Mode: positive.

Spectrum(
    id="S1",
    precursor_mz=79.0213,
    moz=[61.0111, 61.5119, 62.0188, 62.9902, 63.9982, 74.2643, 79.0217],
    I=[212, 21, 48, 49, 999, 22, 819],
    annotation=["C2H5S+ (loss of H2O)", "", "", "CH3OS+ (loss of CH4)", "", "", "C2H7OS+ precursor"]
)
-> Likely Dimethyl sulfoxide, C[S+](C)[O-] (C2H6OS, [M+H]+). A better scan would help confirm this. RT 9.7 min. CE 35.
Possible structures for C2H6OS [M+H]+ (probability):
  Dimethyl sulfoxide, C[S+](C)[O-]: 0.84
  something else: 0.16

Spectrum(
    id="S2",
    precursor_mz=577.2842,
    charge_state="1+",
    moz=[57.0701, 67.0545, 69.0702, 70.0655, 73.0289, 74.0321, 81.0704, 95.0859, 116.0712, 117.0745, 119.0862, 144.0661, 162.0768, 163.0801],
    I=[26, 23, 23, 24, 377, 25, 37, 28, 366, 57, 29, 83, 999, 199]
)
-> Candidate ion formulas, none certain: C32H41N4O4S+ (score 0.22, explains 92%). Small ions: 162.0768 C6H12NO4+, 144.0661 C6H10NO3+, 116.0712 C5H10NO2+, 73.0289 C3H5O2+. RT 9.7 min. CE 35.

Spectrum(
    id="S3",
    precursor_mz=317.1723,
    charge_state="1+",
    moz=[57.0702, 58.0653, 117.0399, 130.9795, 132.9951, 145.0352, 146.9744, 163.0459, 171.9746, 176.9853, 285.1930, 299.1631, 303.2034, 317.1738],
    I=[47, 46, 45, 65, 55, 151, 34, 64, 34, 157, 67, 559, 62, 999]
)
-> Ion formula C17H26NaO4+; adduct and structure open. This ion alone may not settle the call. RT 9.6 min. CE 35.

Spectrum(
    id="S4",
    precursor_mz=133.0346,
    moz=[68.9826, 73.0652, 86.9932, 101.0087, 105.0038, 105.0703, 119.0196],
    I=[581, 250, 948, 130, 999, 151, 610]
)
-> Likely magnesium adduct ion: MgC3H9O4+. The spectrum may be mixed. RT 9.8 min. CE 35.

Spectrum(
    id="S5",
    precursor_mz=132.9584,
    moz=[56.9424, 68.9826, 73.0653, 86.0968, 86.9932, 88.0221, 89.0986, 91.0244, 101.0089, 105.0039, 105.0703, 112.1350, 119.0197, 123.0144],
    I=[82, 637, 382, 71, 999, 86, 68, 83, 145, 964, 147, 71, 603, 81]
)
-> No annotation. RT 9.6 min. CE 35.

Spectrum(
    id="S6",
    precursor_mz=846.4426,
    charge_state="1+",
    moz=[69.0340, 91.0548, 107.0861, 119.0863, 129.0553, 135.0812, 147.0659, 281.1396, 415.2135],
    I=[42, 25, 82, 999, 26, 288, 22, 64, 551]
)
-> Small ions: 135.0812 C9H11O+, 119.0863 C9H11+, 107.0861 C8H11+. RT 9.7 min. CE 35.

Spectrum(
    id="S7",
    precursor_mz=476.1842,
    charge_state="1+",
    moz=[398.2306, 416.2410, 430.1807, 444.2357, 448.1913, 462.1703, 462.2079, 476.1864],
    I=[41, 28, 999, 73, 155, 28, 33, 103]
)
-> Neutral losses: CO to 448.1913, CH2O2 to 430.1807. RT 9.5 min. CE 35.

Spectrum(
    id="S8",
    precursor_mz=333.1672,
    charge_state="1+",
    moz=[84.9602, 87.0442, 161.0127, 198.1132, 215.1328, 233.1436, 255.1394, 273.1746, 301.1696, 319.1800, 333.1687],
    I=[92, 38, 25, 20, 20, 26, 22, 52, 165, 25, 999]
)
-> Ion formula C17H26NaO5+; adduct and structure open. This ion alone may not settle the call. RT 9.6 min. CE 35.

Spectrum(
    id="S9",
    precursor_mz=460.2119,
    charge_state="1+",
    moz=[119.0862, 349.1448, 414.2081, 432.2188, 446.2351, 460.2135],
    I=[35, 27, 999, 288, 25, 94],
    annotation=["", "", "C27H28NO3+ (loss of CH2O2)", "C27H30NO4+ (loss of CO)", "", "C28H30NO5+ precursor"]
)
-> Ion formula probably C28H30NO5+. A better scan would help confirm this. RT 9.5 min. CE 35.

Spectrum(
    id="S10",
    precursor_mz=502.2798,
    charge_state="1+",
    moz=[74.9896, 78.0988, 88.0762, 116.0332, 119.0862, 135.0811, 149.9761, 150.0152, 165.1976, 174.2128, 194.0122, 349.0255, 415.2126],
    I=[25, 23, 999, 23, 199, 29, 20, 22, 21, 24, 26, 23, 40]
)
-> Small ions: 119.0862 C9H11+, 88.0762 C4H10NO+. RT 9.7 min. CE 35.

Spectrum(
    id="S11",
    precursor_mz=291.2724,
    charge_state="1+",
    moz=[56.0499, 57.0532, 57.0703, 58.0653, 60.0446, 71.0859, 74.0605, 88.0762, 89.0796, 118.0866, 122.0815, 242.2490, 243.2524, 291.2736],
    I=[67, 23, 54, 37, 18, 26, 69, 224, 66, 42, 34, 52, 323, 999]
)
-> Ion formula C16H36NO3+; adduct and structure open. What was isolated is the M+1 isotope of that ion. RT 9.5 min. CE 35.

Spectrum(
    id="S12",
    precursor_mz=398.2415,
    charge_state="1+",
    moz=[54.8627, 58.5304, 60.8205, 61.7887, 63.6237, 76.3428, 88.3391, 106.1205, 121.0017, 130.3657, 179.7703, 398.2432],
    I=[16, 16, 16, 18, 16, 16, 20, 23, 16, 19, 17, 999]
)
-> Ion formula C21H33N3NaO3+; adduct and structure open. This ion alone may not settle the call. RT 9.6 min. CE 35.

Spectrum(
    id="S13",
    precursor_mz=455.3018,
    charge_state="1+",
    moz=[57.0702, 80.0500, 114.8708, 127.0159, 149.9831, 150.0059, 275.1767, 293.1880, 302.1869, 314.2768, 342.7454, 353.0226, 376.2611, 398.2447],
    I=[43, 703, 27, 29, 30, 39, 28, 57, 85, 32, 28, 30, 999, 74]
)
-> Candidate ion formulas, none certain: C26H39N4O3+ (score 0.79, explains 69%). The first would be C26H38N4O3 as [M+H]+. If C26H39N4O3+: assigned ions: 398.2447 C23H32N3O3+, 376.2611 C21H34N3O3+, 302.1869 C17H24N3O2+, 293.1880 C16H25N2O3+, 80.0500 C5H6N+, 57.0702 C4H9+. RT 9.5 min. CE 35.

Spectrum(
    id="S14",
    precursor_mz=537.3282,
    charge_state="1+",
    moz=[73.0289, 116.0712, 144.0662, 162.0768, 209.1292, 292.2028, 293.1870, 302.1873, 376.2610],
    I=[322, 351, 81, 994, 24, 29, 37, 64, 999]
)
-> Candidate ion formulas, none certain: C27H45N4O7+ (score 0.70, explains 100%). The first would be C27H44N4O7 as [M+H]+. If C27H45N4O7+: assigned ions: 376.2610 C21H34N3O3+, 302.1873 C17H24N3O2+, 162.0768 C6H12NO4+, 144.0662 C6H10NO3+, 116.0712 C5H10NO2+, 73.0289 C3H5O2+. RT 9.5 min. CE 35.

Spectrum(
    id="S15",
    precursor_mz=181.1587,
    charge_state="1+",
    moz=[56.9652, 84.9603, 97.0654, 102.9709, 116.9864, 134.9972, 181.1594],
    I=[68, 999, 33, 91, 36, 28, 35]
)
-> Ion formula probably C12H21O+. Possibly formed in the source. Much of the strong signal is not assigned to this ion. RT 9.7 min. CE 35.

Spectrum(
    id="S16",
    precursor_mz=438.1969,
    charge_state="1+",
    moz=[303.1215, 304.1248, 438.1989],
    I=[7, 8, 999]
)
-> Ion formula probably C24H30NaO6+. What was isolated is the M+1 isotope of that ion. RT 9.7 min. CE 35.

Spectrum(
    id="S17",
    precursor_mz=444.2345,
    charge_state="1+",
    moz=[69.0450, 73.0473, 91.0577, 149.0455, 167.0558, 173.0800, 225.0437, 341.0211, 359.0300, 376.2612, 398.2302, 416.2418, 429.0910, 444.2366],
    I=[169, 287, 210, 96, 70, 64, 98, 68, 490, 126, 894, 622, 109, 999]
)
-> Neutral losses: CO to 416.2418, CH2O2 to 398.2302. Small ions: 149.0455 C5H9O5+, 69.0450 C3H5N2+. RT 9.5 min. CE 35.

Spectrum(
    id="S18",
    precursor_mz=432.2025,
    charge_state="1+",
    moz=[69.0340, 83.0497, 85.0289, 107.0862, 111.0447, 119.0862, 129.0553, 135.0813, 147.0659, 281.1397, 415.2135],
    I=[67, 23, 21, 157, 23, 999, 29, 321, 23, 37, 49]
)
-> Small ions: 135.0813 C9H11O+, 119.0862 C9H11+, 107.0862 C8H11+, 69.0340 C4H5O+. The spectrum may be mixed. RT 9.6 min. CE 35.

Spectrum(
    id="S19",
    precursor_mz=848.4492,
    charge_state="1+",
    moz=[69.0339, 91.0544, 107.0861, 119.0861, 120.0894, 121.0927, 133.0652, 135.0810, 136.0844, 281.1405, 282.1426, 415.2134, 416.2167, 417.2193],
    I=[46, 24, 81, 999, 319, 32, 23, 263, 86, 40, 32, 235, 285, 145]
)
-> Small ions: 135.0810 C9H11O+, 119.0861 C9H11+, 107.0861 C8H11+. RT 9.7 min. CE 35.

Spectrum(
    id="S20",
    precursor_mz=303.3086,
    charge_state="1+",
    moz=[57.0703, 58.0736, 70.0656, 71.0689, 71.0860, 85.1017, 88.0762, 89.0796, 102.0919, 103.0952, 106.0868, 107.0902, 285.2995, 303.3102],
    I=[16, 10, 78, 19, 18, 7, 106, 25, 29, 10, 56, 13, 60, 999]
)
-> Ion formula C18H40NO2+; adduct and structure open. What was isolated is the M+1 isotope of that ion. RT 9.8 min. CE 35.

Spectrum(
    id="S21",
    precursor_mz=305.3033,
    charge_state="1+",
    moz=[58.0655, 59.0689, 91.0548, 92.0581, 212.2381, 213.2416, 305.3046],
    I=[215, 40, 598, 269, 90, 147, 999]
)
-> Ion formula C21H38N+; adduct and structure open. What was isolated is the M+1 isotope of that ion. RT 9.6 min. CE 35.

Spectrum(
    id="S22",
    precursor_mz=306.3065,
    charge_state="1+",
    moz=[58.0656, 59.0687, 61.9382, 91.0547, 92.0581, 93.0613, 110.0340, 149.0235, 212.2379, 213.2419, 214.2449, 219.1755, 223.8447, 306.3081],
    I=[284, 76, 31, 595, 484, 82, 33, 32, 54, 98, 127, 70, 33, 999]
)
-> Small ions: 91.0547 C7H7+, 58.0656 C3H8N+. RT 9.6 min. CE 35.

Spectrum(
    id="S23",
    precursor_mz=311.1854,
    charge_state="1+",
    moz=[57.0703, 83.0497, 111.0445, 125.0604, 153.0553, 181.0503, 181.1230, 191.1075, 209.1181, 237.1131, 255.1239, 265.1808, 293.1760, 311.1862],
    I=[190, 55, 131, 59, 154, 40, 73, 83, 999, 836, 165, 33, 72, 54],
    annotation=["C4H9+", "C5H7O+", "C6H7O2+", "C7H9O2+ (loss of C10H18O3)", "C8H9O3+ (loss of C9H18O2)", "", "C11H17O2+ (loss of C6H10O3)", "C12H15O2+ (loss of C5H12O3)", "C12H17O3+ (loss of C5H10O2)", "C13H17O4+ (loss of C4H10O)", "C13H19O5+ (loss of C4H8)", "", "C17H25O4+ (loss of H2O)", "C17H27O5+ precursor"]
)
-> Ion C17H27O5+, likely [M+H]+ of C17H26O5; structure open. RT 9.5 min. CE 35.

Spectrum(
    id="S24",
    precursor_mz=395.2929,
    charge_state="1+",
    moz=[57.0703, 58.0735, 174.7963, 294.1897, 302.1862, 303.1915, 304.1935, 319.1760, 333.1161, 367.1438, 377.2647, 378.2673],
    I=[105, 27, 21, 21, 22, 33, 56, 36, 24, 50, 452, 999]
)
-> Ion formula probably C21H37N4O3+. What was isolated is the M+2 isotope of that ion. RT 9.5 min. CE 35.

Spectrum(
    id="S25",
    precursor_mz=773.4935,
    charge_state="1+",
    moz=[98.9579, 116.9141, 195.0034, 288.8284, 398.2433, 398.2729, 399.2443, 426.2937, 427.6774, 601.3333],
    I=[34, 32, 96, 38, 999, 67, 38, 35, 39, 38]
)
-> Likely CC(C)(C)C(=O)Nc1cc(NC(=O)C(C)(C)C)cc(NC(=O)C(C)(C)C)c1 (C21H33N3O3, [2M+Na]+). Likely class: Benzene and substituted derivatives. This ion alone may not settle the call. RT 9.5 min. CE 35.

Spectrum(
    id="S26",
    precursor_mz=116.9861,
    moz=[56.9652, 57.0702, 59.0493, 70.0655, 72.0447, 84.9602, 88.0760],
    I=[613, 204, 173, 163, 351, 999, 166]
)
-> Reads as inorganic or metal-containing ion. A better scan would help confirm this. RT 9.7 min. CE 35.

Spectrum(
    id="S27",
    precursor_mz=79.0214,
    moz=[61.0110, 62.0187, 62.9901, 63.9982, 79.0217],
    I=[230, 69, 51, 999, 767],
    annotation=["C2H5S+ (loss of H2O)", "", "CH3OS+ (loss of CH4)", "", "C2H7OS+ precursor"]
)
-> Dimethyl sulfoxide, C[S+](C)[O-]; C2H6OS, [M+H]+. No standard was run. RT 9.6 min. CE 35.
Possible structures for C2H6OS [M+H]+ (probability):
  Dimethyl sulfoxide, C[S+](C)[O-]: 0.90
  something else: 0.10

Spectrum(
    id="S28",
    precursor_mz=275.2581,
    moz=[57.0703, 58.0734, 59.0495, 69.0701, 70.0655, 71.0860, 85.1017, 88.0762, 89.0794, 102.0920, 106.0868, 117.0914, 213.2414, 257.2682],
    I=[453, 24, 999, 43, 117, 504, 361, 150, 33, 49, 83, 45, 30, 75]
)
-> Small ions: 85.1017 C6H13+, 71.0860 C5H11+, 70.0655 C4H8N+, 59.0495 C3H7O+, 57.0703 C4H9+. The spectrum may be mixed. RT 9.5 min. CE 35.

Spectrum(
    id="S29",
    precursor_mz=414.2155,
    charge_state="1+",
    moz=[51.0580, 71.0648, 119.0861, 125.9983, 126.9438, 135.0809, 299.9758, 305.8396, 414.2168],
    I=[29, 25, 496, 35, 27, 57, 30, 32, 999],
    annotation=["", "", "C9H11+", "", "", "C9H11O+", "", "", "C21H33KN3O3+ precursor"]
)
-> [M+K]+ of C21H33N3O3; best candidate, uncertain: CC(C)(C)C(=O)Nc1cc(NC(=O)C(C)(C)C)cc(NC(=O)C(C)(C)C)c1. This ion alone may not settle the call. RT 9.5 min. CE 35.

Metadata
Species: Vibrio cholerae
Mass spectrometer: Thermo Fusion Orbitrap
Method: rp pos
Material: bacterial cells
Strain: N16961 background
Study: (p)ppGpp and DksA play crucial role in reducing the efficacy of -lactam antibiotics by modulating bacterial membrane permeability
